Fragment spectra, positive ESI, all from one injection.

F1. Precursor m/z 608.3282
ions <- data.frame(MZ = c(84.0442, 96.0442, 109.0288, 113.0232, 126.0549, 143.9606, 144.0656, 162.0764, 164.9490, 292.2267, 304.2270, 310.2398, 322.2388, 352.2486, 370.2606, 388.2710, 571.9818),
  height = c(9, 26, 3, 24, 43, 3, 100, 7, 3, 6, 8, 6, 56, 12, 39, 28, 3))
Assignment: Best ion formula, uncertain: C28H50NO13+. Estimated probability 0.75. Elutes at 472 s.
Peaks:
  84.0442 C4H6NO+
  96.0442 C5H6NO+
  113.0232 C5H5O3+
  126.0549 C6H8NO2+
  144.0656 C6H10NO3+
  162.0764 C6H12NO4+
  292.2267 C18H30NO2+
  304.2270 C19H30NO2+
  352.2486 C20H34NO4+

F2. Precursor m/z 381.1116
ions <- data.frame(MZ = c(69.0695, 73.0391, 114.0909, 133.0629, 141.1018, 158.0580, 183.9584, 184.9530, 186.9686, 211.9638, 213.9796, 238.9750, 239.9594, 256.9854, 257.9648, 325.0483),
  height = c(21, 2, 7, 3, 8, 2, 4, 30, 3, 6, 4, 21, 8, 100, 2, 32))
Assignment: Precursor loses C4H8 to 325.0483. By mass alone: 141.1018 C7H13N2O+, 114.0909 C6H12NO+, 69.0695 C5H9+. Formula: undetermined. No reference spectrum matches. Elutes at 415 s.

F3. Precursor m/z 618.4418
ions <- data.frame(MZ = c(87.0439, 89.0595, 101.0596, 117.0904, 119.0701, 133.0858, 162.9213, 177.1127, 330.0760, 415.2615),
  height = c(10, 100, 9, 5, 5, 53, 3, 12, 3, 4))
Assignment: C29H64NO12+; most likely C29H60O12 as [M+NH4]+. No structure assigned. Likely class: Organooxygen compounds. Estimated probability 0.87. Elutes at 543 s.
Peaks:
  87.0439 C4H7O2+
  89.0595 C4H9O2+
  101.0596 C5H9O2+
  117.0904 C6H13O2+
  119.0701 C5H11O3+
  177.1127 C8H17O4+
Possible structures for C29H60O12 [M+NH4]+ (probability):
  CC(CO)OCC(C)OCC(C)OCC(C)OCC(C)OCC(C)OCC(C)OCCOCCOCCOCCO (in silico) 10%
  not listed 90%

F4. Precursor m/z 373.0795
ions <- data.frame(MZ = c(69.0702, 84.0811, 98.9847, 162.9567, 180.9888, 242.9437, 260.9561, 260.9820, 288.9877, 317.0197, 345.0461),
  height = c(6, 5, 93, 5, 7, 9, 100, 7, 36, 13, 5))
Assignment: By mass alone: 84.0811 C5H10N+, 69.0702 C5H9+. Formula: undetermined. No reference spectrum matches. Elutes at 457 s.

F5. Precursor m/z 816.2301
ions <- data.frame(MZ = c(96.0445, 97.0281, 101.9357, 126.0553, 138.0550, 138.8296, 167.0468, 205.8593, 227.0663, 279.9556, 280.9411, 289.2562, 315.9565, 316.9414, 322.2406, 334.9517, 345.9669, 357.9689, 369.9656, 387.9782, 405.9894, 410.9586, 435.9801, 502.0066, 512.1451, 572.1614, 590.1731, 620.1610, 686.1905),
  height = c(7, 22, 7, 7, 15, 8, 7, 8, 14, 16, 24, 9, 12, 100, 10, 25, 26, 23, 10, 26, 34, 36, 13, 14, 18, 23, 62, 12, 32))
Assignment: By mass alone: 138.0550 C7H8NO2+, 126.0553 C6H8NO2+, 97.0281 C5H5O2+, 96.0445 C5H6NO+. Formula: undetermined. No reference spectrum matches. Elutes at 436 s.

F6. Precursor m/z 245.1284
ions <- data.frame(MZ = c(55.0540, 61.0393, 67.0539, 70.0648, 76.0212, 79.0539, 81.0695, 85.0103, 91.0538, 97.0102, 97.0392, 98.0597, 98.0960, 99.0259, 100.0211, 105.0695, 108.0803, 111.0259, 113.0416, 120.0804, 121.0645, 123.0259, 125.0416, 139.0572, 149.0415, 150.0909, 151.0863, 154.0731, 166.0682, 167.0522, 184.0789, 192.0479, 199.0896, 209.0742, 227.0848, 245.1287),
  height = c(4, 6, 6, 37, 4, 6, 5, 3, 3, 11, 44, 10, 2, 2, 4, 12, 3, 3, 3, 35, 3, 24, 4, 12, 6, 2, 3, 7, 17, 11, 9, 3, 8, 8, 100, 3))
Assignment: Composition C14H17N2O2+; not identified further. Some main peaks are unassigned, so the spectrum may be mixed. Elutes at 205 s.

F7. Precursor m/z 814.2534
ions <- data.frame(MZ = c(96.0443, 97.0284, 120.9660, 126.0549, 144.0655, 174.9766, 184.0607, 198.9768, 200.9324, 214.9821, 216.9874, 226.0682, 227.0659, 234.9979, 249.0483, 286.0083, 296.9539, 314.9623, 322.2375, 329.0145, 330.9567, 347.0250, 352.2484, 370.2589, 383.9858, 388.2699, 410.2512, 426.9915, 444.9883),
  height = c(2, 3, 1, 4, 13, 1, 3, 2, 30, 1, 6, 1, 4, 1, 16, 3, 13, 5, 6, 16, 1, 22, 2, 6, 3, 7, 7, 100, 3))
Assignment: [M+Na]+ of C29H51N3O18P2; a weak lead is UDP-3-O-[(3R)-3-hydroxytetradecanoyl]-glucosamine, CCCCCCCCCCCC(O)CC(=O)OC1C(N)C(OP(=O)(O)OP(=O)(O)OCC2OC(n3ccc(=O)[nH]c3=O)C(O)C2O)OC(CO)C1O or something close to it. This ion alone may not settle the call. Estimated probability 0.54. Elutes at 439 s.
Peaks:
  216.9874 C5H7NaO6P+
  410.2512 C20H37NNaO6+

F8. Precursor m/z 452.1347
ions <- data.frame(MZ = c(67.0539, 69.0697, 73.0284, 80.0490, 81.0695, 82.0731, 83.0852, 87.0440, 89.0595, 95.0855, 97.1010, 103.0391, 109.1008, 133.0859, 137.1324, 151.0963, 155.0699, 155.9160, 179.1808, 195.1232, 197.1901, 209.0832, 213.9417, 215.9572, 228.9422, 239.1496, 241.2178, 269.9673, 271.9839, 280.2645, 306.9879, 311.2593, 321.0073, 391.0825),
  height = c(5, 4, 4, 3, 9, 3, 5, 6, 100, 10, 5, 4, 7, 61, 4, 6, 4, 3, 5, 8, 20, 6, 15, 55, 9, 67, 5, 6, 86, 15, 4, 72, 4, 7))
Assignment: By mass alone: 151.0963 C6H15O4+, 109.1008 C8H13+, 95.0855 C7H11+, 89.0595 C4H9O2+, 87.0440 C4H7O2+, 81.0695 C6H9+. Often a marker: 89.0595 (polyethylene glycol unit); isomers are possible. Formula: undetermined. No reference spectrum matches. Elutes at 606 s.

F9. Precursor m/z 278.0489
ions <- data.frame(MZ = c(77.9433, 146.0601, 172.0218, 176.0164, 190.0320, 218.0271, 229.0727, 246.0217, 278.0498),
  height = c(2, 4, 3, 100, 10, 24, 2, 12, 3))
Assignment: Best ion formula, uncertain: C13H12NO4S+. Estimated probability 0.58. Elutes at 240 s.
Peaks:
  176.0164 C9H6NOS+
  190.0320 C10H8NOS+ (loss of C3H4O3)
  218.0271 C11H8NO2S+ (loss of C2H4O2)
  246.0217 C12H8NO3S+ (loss of CH4O)
  278.0498 precursor

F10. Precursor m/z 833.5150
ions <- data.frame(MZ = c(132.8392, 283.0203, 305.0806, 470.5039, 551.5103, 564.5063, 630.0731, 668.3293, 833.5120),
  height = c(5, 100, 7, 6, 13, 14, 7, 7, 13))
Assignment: C41H79NaO13P+; most likely C41H79O13P as [M+Na]+. No structure assigned. Estimated probability 0.74. Elutes at 605 s.
Peaks:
  305.0806 C19H13O4+
  833.5120 precursor

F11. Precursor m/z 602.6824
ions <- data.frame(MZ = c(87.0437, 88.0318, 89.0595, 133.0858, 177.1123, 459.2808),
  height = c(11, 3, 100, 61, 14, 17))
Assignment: By mass alone: 89.0595 C4H9O2+, 87.0437 C4H7O2+. Often a marker: 89.0595 (polyethylene glycol unit); isomers are possible. Formula: undetermined. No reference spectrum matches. Elutes at 581 s.

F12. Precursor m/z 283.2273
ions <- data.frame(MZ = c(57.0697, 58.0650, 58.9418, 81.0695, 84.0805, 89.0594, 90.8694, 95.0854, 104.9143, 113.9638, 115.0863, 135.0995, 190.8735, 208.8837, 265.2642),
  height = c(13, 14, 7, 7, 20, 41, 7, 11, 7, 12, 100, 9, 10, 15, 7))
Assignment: By mass alone: 95.0854 C7H11+, 89.0594 C4H9O2+, 81.0695 C6H9+, 58.0650 C3H8N+, 57.0697 C4H9+. Often a marker: 89.0594 (polyethylene glycol unit); isomers are possible. Formula: undetermined. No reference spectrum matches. Elutes at 540 s.

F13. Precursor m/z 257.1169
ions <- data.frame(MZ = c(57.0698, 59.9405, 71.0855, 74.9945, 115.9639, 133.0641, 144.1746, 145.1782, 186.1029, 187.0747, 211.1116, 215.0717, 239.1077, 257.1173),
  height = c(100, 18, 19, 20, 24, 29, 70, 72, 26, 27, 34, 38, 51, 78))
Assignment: Precursor loses CH2O2 to 211.1116. By mass alone: 71.0855 C5H11+, 57.0698 C4H9+. Formula: undetermined. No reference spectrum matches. Elutes at 544 s.

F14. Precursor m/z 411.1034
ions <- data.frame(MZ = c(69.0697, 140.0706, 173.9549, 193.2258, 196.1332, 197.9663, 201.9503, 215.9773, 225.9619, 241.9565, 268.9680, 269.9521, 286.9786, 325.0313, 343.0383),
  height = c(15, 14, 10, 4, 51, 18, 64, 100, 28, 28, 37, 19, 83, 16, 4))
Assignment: By mass alone: 140.0706 C7H10NO2+, 69.0697 C5H9+. Formula: undetermined. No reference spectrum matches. Elutes at 597 s.

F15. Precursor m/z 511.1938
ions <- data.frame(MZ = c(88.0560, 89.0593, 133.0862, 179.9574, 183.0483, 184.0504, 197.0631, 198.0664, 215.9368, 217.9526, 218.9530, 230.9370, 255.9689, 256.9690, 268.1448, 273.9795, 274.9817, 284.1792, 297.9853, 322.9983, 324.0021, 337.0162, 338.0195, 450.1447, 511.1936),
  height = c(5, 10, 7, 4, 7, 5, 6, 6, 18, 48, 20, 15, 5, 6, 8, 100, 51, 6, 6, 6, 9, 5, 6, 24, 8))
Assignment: By mass alone: 89.0593 C4H9O2+. Formula: undetermined. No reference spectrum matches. Elutes at 582 s.

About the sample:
Source: Escherichia coli
Mass spectrometer: Orbitrap ID-X
Method: Orbitrap ID-X LC-MS/MS
Extract: methanol pellet extraction
Title: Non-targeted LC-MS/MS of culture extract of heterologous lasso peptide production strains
Keywords: Lasso Peptides, Heterologous Production, Natural Products
Accession: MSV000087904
